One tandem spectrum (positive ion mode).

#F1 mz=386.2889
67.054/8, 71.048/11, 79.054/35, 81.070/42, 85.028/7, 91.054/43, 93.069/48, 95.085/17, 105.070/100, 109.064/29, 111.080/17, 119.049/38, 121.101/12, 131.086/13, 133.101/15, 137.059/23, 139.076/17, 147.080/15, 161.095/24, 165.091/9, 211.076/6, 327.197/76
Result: Best ion formula, uncertain: C21H40NO5+. Retention 649 s.
Peak assignments: 165.091 = C10H13O2+; 161.095 = C11H13O+; 147.080 = C10H11O+; 137.059 = C8H9O2+; 133.101 = C10H13+; 131.086 = C10H11+; 121.101 = C9H13+; 119.049 = C8H7O+; 111.080 = C7H11O+; 109.064 = C7H9O+; 105.070 = C8H9+; 95.085 = C7H11+; 93.069 = C7H9+; 91.054 = C7H7+; 85.028 = C4H5O2+; 81.070 = C6H9+; 79.054 = C6H7+; 71.048 = C4H7O+; 67.054 = C5H7+

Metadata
Source: Montastraea cavernosa
Acquired on: impact II
Preparation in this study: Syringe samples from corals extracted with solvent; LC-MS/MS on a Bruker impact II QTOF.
Treatment: control paste
Material: coral syringe sample
Title: Broward County SCTLD Diseased, Recovered, Healthy Corals, Cultured Symbiodiniaceae
Keywords: Stony Coral Tissue Loss Disease, Montastraea cavernosa, Cultured Symbiodiniaceae, Field Corals, Corals, Broward County
Accession: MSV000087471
